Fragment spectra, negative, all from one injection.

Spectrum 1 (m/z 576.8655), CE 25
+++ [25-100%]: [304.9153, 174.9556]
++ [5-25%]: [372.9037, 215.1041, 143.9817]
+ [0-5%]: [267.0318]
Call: Likely inorganic or metal-containing ion. (p = 0.80). RT 6.6 min.

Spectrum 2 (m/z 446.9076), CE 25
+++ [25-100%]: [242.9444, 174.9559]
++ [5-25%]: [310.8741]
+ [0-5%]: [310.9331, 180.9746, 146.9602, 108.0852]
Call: Likely inorganic or metal-containing ion. (p = 0.80). RT 6.6 min.

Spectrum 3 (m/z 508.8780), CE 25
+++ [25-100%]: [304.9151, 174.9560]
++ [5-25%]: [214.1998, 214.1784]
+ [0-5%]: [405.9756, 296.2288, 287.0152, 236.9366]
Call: Likely inorganic or metal-containing ion. A better scan would help confirm this. (p = 0.78). RT 6.6 min.

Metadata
Organism or sample type: Homo sapiens
Acquired on: ABI Sciex 6600 TripleTOF
Sample: genotype: wild type; material: Cultured cells; strain: PLC/PRF/5 (PLC) hepatocellular carcinoma cell line; chromatography: HILIC; ACQUITY UPLC BEH Amide (100 x 2.1mm,1.7um)
Data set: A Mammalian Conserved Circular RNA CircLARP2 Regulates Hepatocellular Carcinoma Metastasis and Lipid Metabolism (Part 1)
